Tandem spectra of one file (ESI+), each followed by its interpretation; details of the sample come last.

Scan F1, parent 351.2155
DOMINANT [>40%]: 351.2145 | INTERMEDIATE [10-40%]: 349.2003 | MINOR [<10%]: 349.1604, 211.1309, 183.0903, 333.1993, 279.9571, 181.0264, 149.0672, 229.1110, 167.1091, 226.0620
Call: Ion formula probably C20H31O5+. This scan alone may not settle the call. RT 192 s.

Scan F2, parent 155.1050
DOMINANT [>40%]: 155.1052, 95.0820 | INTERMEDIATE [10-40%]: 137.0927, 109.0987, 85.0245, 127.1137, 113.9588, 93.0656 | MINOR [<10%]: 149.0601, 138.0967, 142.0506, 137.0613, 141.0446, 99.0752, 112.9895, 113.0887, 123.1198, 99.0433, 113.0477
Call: Ion formula C9H15O2+; adduct and structure open. This scan alone may not settle the call. RT 194 s.

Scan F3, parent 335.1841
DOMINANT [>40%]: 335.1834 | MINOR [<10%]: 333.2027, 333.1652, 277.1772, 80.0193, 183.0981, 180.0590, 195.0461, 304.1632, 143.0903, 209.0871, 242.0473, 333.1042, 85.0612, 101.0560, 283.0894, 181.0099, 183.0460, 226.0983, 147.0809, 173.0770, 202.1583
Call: Ion formula probably C17H28NaO5+. Another ion of the same compound would help confirm this. RT 194 s.

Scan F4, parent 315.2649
DOMINANT [>40%]: 212.2003 [C13H26NO+] | INTERMEDIATE [10-40%]: 213.2038, 149.0575 [C9H9O2+] | MINOR [<10%]: 315.2640 [C17H35N2O3+ (precursor)]
Call: [M+H]+ of C17H34N2O3; best candidate, uncertain: 2-[3-(decanoylamino)propyl-dimethylazaniumyl]acetate, CCCCCCCCCC(=O)NCCC[N+](C)(C)CC(=O)[O-]. (p = 0.54). RT 197 s.
Ranked candidates for C17H34N2O3 [M+H]+: 2-[3-(decanoylamino)propyl-dimethylazaniumyl]acetate, CCCCCCCCCC(=O)NCCC[N+](C)(C)CC(=O)[O-] 0.54 | other 0.46

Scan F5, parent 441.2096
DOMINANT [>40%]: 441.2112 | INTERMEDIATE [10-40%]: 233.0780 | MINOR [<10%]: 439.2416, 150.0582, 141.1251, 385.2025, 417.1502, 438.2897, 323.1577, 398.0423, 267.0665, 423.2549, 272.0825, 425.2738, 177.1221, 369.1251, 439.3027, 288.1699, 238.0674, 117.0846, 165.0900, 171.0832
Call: Ion formula C20H34NaO9+; adduct and structure open. This scan alone may not settle the call. RT 201 s.

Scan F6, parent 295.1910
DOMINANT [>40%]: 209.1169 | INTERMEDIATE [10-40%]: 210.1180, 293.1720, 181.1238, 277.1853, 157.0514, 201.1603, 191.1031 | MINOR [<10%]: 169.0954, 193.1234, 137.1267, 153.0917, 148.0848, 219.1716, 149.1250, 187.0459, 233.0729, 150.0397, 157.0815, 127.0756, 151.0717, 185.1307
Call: Ion formula probably C17H27O4+. RT 197 s.

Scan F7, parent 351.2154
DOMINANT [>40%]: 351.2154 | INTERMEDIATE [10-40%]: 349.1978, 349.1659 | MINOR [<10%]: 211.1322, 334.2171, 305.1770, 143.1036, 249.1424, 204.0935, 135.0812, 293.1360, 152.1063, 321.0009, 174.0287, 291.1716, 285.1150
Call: Ion formula probably C20H31O5+. This scan alone may not settle the call. RT 191 s.

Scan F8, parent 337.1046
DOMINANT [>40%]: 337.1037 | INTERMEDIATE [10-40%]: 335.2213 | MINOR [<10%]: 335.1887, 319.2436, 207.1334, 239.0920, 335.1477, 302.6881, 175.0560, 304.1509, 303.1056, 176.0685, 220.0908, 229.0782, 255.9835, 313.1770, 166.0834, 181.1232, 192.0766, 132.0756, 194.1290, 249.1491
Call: Ion formula probably C18H18NaO5+. The call may need more than this one scan. RT 208 s.

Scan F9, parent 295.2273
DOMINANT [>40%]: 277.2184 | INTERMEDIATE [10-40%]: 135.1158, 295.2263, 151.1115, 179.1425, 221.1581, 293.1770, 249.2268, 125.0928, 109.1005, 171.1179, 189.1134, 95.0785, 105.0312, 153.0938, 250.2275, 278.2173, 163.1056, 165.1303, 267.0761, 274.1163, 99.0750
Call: Ion formula probably C18H31O3+. RT 204 s.

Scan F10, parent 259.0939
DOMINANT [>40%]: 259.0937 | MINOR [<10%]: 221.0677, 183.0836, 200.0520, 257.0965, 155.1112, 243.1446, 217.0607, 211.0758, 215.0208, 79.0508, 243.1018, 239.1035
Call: Ion formula probably C13H16NaO4+. This scan alone may not settle the call. RT 208 s.

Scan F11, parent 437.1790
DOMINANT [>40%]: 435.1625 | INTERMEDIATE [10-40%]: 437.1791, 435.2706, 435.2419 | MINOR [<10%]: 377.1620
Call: C20H30NaO9+; most likely C20H30O9 as [M+Na]+. No structure assigned. RT 207 s.

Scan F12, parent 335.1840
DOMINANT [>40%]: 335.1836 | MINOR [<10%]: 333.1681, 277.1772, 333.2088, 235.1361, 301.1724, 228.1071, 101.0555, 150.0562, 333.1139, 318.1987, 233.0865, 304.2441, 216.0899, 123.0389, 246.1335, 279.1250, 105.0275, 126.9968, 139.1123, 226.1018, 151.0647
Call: Ion formula probably C17H28NaO5+. Another ion of the same compound would help confirm this. RT 196 s.

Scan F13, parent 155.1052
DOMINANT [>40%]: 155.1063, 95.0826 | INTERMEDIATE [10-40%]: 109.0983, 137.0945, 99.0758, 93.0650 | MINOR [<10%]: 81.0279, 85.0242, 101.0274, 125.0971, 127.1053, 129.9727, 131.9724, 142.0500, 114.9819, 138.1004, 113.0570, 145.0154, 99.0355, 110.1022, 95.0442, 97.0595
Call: Ion formula C9H15O2+; adduct and structure open. This scan alone may not settle the call. RT 193 s.

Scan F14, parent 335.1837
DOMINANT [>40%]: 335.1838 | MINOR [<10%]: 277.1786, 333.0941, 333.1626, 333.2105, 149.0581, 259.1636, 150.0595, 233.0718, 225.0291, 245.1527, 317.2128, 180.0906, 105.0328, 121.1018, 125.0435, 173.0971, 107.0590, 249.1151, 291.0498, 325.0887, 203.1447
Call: Ion formula probably C17H28NaO5+. Another ion of the same compound would help confirm this. RT 195 s.

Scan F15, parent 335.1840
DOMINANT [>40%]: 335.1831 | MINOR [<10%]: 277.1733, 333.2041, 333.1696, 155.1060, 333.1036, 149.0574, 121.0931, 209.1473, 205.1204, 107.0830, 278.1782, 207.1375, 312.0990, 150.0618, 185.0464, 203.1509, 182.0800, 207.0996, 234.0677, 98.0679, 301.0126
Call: Ion formula probably C17H28NaO5+. Another ion of the same compound would help confirm this. RT 196 s.

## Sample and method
Organism: Homo sapiens
Acquired on: maXis
Clinical group: healthy
Material: skin
Study: DrugMetabolism
Keywords: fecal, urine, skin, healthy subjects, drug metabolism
